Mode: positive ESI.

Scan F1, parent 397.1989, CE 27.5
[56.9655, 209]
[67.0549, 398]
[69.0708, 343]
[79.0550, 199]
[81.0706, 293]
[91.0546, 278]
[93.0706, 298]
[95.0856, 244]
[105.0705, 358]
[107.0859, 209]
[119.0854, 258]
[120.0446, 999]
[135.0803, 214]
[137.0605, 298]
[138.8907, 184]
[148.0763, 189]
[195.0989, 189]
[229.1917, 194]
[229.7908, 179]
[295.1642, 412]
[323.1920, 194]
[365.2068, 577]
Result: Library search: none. Formula: undetermined. Fragments with one fitting formula: 137.0605 C8H9O2+, 135.0803 C9H11O+, 119.0854 C9H11+, 107.0859 C8H11+, 105.0705 C8H9+, 95.0856 C7H11+, 91.0546 C7H7+. Commonly read as 91.0546 (benzyl or tropylium), though other structures fit.

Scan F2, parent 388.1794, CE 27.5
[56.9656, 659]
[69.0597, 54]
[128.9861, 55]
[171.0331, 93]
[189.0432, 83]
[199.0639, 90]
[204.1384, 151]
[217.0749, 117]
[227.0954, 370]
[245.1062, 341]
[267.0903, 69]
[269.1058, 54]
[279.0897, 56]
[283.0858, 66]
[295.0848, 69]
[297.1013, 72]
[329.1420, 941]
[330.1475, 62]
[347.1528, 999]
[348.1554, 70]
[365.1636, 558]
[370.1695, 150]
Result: Probably not a sample metabolite as such: calcium adduct ion, CaC17H33N2O3Cl+.

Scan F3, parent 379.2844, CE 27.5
[55.0551, 81] C4H7+
[67.0550, 107] C5H7+
[69.0707, 141] C5H9+
[71.0498, 69] C4H7O+
[79.0549, 74] C6H7+
[81.0706, 199] C6H9+
[91.0548, 90] C7H7+
[93.0704, 186] C7H9+
[95.0861, 140] C7H11+
[107.0859, 182] C8H11+
[109.0653, 76] C7H9O+
[119.0857, 71] C9H11+
[121.1014, 99] C9H13+
[135.0805, 288] C9H11O+
[147.1169, 92] C11H15+
[165.0912, 285] C10H13O2+
[165.1276, 84] C11H17O+
[177.1275, 180] C12H17O+
[201.1485, 113] C11H21O3+
[347.2580, 999] C22H35O3+
[348.2619, 90]
[379.2839, 192] C23H39O4+ precursor
Result: Likely formula C23H38O4 ([M+H]+, ion C23H39O4+).

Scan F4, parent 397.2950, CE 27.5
[55.0552, 43] C4H7+
[67.0550, 131] C5H7+
[69.0707, 999] C5H9+
[71.0500, 75] C4H7O+
[79.0549, 51] C6H7+
[81.0705, 235] C6H9+
[91.0548, 68] C7H7+
[93.0706, 44] C7H9+
[95.0861, 171] C7H11+
[101.0965, 875] C6H13O+
[105.0703, 53] C8H9+
[107.0862, 51] C8H11+
[119.0857, 59] C9H11+
[135.1167, 59] C10H15+
[147.1169, 73] C11H15+
[165.1278, 55] C11H17O+
[181.1224, 51] C11H17O2+
[183.1378, 83] C11H19O2+
[197.1536, 81] C12H21O2+
[329.2474, 43] C22H33O2+
[347.2581, 275] C22H35O3+
[379.2840, 163] C23H39O4+
Result: Likely formula C23H40O5 ([M+H]+, ion C23H41O5+).

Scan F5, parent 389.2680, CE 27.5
[55.0551, 118] C4H7+
[67.0551, 192] C5H7+
[69.0707, 81] C5H9+
[71.0499, 228] C4H7O+
[79.0549, 161] C6H7+
[81.0341, 88] C5H5O+
[81.0706, 222] C6H9+
[91.0548, 189] C7H7+
[93.0705, 146] C7H9+
[95.0860, 136] C7H11+
[105.0703, 150] C8H9+
[117.0702, 80] C9H9+
[119.0859, 88] C9H11+
[123.0808, 71] C8H11O+
[131.0858, 114] C10H11+
[145.1013, 79] C11H13+
[285.1855, 86] C19H25O2+
[301.2156, 153]
[353.2466, 113]
[371.2567, 999]
[372.2599, 102]
[389.2664, 341] C24H37O4+ precursor
Result: Ion formula probably C24H37O4+.
Structure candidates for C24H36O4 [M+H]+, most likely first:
- 3,12-Diketocholanic acid, CC(CCC(=O)O)C1CCC2C3CCC4CC(=O)CCC4(C)C3CC(=O)C12C 7%
- 3beta-Hydroxy-11-oxo-5beta-chol-8-en-24-oic Acid, CC(CCC(=O)O)C1CCC2C3=C(C(=O)CC21C)C1(C)CCC(O)CC1CC3 3%
- not listed 90%

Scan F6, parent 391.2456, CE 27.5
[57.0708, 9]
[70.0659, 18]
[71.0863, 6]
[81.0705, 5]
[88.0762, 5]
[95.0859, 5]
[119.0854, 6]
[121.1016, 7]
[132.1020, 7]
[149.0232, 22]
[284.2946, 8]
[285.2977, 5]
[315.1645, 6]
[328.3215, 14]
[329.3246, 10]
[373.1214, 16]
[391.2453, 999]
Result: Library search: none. Formula: undetermined. Fragments with one fitting formula: 149.0232 C8H5O3+, 132.1020 C6H14NO2+, 121.1016 C9H13+, 119.0854 C9H11+, 95.0859 C7H11+, 88.0762 C4H10NO+, 81.0705 C6H9+. Commonly read as 149.0232 (phthalate), though other structures fit.

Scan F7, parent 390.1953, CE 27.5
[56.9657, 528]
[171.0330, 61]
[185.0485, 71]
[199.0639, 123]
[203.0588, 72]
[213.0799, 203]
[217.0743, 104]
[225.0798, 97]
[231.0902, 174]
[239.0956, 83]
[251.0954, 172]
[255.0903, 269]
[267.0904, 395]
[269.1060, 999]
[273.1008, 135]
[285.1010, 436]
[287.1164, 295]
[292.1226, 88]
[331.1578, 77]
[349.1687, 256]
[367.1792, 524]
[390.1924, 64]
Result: Reads as metal adduct ion.

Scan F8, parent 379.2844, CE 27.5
[57.0708, 94] C4H9+
[67.0550, 66] C5H7+
[69.0707, 315] C5H9+
[79.0549, 74] C6H7+
[81.0706, 103] C6H9+
[91.0548, 72] C7H7+
[93.0704, 224] C7H9+
[95.0861, 110] C7H11+
[101.0966, 217] C6H13O+
[107.0859, 272] C8H11+
[121.1015, 109] C9H13+
[135.0805, 222] C9H11O+
[139.0754, 75] C8H11O2+
[149.1327, 79] C11H17+
[165.0911, 176] C10H13O2+
[177.1275, 75] C12H17O+
[179.1430, 71] C12H19O+
[181.1589, 98] C12H21O+
[209.1534, 151] C13H21O2+
[347.2581, 999] C22H35O3+
[348.2615, 94]
[379.2841, 359] C23H39O4+ precursor
Result: Likely formula C23H38O4 ([M+H]+, ion C23H39O4+).

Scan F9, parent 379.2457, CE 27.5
[67.0551, 5] C5H7+
[81.0706, 7] C6H9+
[91.0546, 10] C7H7+
[93.0704, 8] C7H9+
[95.0859, 5] C7H11+
[98.9758, 10]
[105.0702, 17] C8H9+
[107.0494, 5] C7H7O+
[116.9858, 5]
[117.0703, 6] C9H9+
[119.0857, 5] C9H11+
[129.0025, 5]
[129.0701, 6] C10H9+
[131.0856, 11] C10H11+
[155.0014, 5]
[274.9751, 11]
[292.9861, 6]
[333.1683, 8]
[338.9688, 7]
[361.1972, 6]
[361.2380, 8]
[379.2455, 999] C20H36NaO5+ precursor
Result: Likely formula C20H36O5 ([M+Na]+, ion C20H36NaO5+).
Structure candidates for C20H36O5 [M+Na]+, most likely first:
- PGF1alpha (LMFA03010137), CCCCCC(O)C=CC1C(O)CC(O)C1CCCCCCC(=O)O 21%
- 13,14-dihydro Prostaglandin E1, CCCCCC(O)CCC1C(O)CC(=O)C1CCCCCCC(=O)O 3%
- not listed 76%

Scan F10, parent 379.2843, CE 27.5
[57.0707, 102] C4H9+
[69.0707, 299] C5H9+
[79.0550, 75] C6H7+
[81.0705, 102] C6H9+
[93.0704, 242] C7H9+
[95.0860, 94] C7H11+
[101.0966, 189] C6H13O+
[107.0859, 267] C8H11+
[109.0651, 70] C7H9O+
[121.1014, 108] C9H13+
[123.0807, 73] C8H11O+
[135.0805, 265] C9H11O+
[139.0755, 86] C8H11O2+
[149.1325, 73] C11H17+
[165.0912, 224] C10H13O2+
[177.1276, 80] C12H17O+
[181.1586, 110] C12H21O+
[191.1428, 67] C13H19O+
[209.1536, 195] C13H21O2+
[347.2579, 999] C22H35O3+
[348.2616, 99]
[379.2841, 416] C23H39O4+ precursor
Result: Likely formula C23H38O4 ([M+H]+, ion C23H39O4+).

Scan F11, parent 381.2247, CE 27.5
[137.0578, 5] C6H10NaO2+
[195.0990, 5] C9H16NaO3+
[267.1580, 11] C13H24NaO4+
[295.1510, 20]
[381.2246, 999] C19H34NaO6+ precursor
Result: Likely formula C19H34O6 ([M+Na]+, ion C19H34NaO6+).

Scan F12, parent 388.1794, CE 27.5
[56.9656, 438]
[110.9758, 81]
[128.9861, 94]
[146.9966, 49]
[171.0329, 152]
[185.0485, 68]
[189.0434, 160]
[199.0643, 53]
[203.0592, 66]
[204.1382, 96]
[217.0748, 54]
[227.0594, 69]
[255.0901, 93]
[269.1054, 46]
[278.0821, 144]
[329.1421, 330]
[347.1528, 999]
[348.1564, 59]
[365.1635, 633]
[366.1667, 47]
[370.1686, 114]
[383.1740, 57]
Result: Probably not a sample metabolite as such: calcium adduct ion, CaC17H33N2O3Cl+.

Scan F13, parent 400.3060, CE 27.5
[55.0551, 462] C4H7+
[57.0343, 132] C3H5O+
[67.0550, 258] C5H7+
[69.0706, 390] C5H9+
[70.0658, 349] C4H8N+
[71.0862, 277] C5H11+
[81.0706, 439] C6H9+
[83.0862, 342] C6H11+
[88.0763, 651] C4H10NO+
[93.0703, 253] C7H9+
[95.0860, 337] C7H11+
[99.0445, 249] C5H7O2+
[99.0810, 160] C6H11O+
[102.0914, 200] C5H12NO+
[107.0860, 211] C8H11+
[109.1014, 211] C8H13+
[149.1327, 132] C11H17+
[195.1380, 207] C12H19O2+
[243.1952, 785] C14H27O3+
[249.1850, 999]
[267.1951, 551] C16H27O3+
[338.3412, 767]
Result: Ion formula probably C22H42NO5+.

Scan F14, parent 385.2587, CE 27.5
[55.0551, 141] C4H7+
[67.0551, 213] C5H7+
[71.0863, 122] C5H11+
[79.0549, 175] C6H7+
[81.0706, 313] C6H9+
[91.0547, 166] C7H7+
[93.0704, 294] C7H9+
[95.0861, 192] C7H11+
[97.0290, 137] C5H5O2+
[105.0702, 149] C8H9+
[109.0652, 140] C7H9O+
[111.0444, 123] C6H7O2+
[119.0858, 107] C9H11+
[121.0649, 141] C8H9O+
[121.1014, 141] C9H13+
[131.0857, 167] C10H11+
[149.0961, 148] C10H13O+
[165.1273, 141] C11H17O+
[181.1223, 999] C11H17O2+
[293.2110, 108] C18H29O3+
[305.2113, 251] C19H29O3+
[351.2530, 708]
Result: Likely formula C21H36O6 ([M+H]+, ion C21H37O6+).

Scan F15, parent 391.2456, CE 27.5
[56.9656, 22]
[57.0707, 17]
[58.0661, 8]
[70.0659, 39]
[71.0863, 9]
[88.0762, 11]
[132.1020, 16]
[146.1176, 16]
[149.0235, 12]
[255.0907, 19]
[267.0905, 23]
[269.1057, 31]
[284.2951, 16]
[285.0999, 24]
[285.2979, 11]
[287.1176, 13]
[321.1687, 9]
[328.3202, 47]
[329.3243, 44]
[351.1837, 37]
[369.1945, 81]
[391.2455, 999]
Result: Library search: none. Formula: undetermined. Fragments with one fitting formula: 146.1176 C7H16NO2+, 132.1020 C6H14NO2+, 88.0762 C4H10NO+.

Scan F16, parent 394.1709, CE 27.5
[55.0551, 68] C4H7+
[79.0548, 39]
[81.0706, 214] C6H9+
[85.0293, 52] C4H5O2+
[91.0547, 25]
[93.0704, 33]
[95.0862, 60] C7H11+
[97.0289, 36]
[105.0704, 89] C8H9+
[109.0652, 526] C7H9O+
[121.0652, 28]
[123.0807, 85] C8H11O+
[133.0649, 130] C9H9O+
[137.0600, 132] C8H9O2+
[151.0755, 336] C9H11O2+
[161.0599, 74] C10H9O2+
[179.0703, 999] C10H11O3+
[180.0737, 32]
[197.0809, 391] C10H13O4+
[215.0915, 703] C10H15O5+
[216.0953, 31]
[341.1220, 34]
Result: [M+NH4]+ of C16H24O10; a weak lead is loganic acid, CC1C(O)CC2C(C(=O)O)=COC(OC3OC(CO)C(O)C(O)C3O)C21 or something close to it.
Structure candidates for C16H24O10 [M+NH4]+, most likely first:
- loganic acid, CC1C(O)CC2C(C(=O)O)=COC(OC3OC(CO)C(O)C(O)C3O)C21 25%
- Adoxosidic acid, O=C(O)C1=COC(OC2OC(CO)C(O)C(O)C2O)C2C(CO)CCC12 3%
- not listed 72%

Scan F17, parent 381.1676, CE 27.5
[55.0550, 345] C4H7+
[67.0550, 357] C5H7+
[69.0344, 309] C4H5O+
[69.0707, 511] C5H9+
[81.0706, 999] C6H9+
[85.0293, 369] C4H5O2+
[93.0706, 476] C7H9+
[95.0498, 392] C6H7O+
[95.0861, 428] C7H11+
[97.0655, 500] C6H9O+
[105.0705, 452] C8H9+
[107.0496, 345] C7H7O+
[107.0862, 535] C8H11+
[119.0863, 345] C9H11+
[133.1013, 392] C10H13+
[145.1014, 440] C11H13+
[159.1174, 297] C12H15+
[181.0500, 392] C9H9O4+
[195.1002, 500] C9H16NaO3+
[229.0750, 392]
[269.1760, 416]
[285.1023, 369]
Result: Ion formula probably C21H26NaO5+.

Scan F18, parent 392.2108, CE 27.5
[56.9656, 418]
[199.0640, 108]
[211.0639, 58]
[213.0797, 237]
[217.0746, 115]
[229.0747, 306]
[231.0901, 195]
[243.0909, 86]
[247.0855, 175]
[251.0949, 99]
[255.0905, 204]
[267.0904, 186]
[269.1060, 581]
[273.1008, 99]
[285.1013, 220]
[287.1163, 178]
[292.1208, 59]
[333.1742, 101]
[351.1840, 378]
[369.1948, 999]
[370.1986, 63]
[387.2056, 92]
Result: Probably not a sample metabolite as such: iron adduct ion, FeC18H37N2O2Na+.

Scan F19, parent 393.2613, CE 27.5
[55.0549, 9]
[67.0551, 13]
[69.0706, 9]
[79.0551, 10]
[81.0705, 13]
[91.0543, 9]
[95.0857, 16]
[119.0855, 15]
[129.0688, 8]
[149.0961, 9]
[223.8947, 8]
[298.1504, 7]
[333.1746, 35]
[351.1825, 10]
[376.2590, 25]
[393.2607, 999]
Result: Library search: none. Formula: undetermined. Fragments with one fitting formula: 149.0961 C10H13O+, 119.0855 C9H11+, 95.0857 C7H11+, 91.0543 C7H7+, 81.0705 C6H9+. Commonly read as 91.0543 (benzyl or tropylium), though other structures fit.

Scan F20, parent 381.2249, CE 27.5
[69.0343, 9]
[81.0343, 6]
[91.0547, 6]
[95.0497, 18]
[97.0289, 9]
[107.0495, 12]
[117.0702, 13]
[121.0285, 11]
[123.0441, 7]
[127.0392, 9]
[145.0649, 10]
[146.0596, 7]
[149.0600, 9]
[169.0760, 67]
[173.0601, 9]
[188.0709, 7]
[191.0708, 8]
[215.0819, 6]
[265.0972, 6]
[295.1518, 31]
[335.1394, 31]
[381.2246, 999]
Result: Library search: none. Formula: undetermined. Fragments with one fitting formula: 127.0392 C6H7O3+, 123.0441 C7H7O2+, 117.0702 C9H9+, 107.0495 C7H7O+, 97.0289 C5H5O2+, 95.0497 C6H7O+, 91.0547 C7H7+.

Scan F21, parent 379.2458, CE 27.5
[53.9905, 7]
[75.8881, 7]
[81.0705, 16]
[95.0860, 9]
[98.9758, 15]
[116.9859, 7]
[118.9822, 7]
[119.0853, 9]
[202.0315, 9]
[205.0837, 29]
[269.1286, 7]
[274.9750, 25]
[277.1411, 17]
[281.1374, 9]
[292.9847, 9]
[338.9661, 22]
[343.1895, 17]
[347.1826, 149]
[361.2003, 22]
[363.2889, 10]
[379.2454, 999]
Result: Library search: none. Formula: undetermined. Fragments with one fitting formula: 119.0853 C9H11+, 95.0860 C7H11+, 81.0705 C6H9+.

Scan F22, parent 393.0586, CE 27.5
[69.0345, 111] C4H5O+
[81.0705, 161] C6H9+
[85.0289, 260] C4H5O2+
[91.0546, 133] C7H7+
[97.0289, 167] C5H5O2+
[101.0088, 86]
[109.0650, 284] C7H9O+
[119.0495, 151] C8H7O+
[133.0648, 141] C9H9O+
[137.0598, 999] C8H9O2+
[147.0443, 499] C9H7O2+
[151.0392, 128] C8H7O3+
[151.0751, 200] C9H11O2+
[155.0184, 90] C3H7O7+
[163.0400, 97] C9H7O3+
[179.0553, 114] C6H11O6+
[179.0701, 910] C10H11O3+
[195.0650, 104] C10H11O4+
[197.0806, 517] C10H13O4+
[215.0909, 387] C10H15O5+
[245.0511, 170]
[393.0569, 609] C16H18KO9+ precursor
Result: Likely formula C16H18O9 ([M+K]+, ion C16H18KO9+).
Structure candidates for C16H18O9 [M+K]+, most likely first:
- Chlorogenic Acid, O=C(C=Cc1ccc(O)c(O)c1)OC1CC(O)(C(=O)O)CC(O)C1O 19%
- O=C(C=Cc1ccc(O)cc1)OC1C(O)C(O)CC(O)(C(=O)O)C1O 7%
- Cryptochlorogenic acid, O=C(C=Cc1ccc(O)c(O)c1)OC1C(O)CC(O)(C(=O)O)CC1O 3%
- not listed 71%
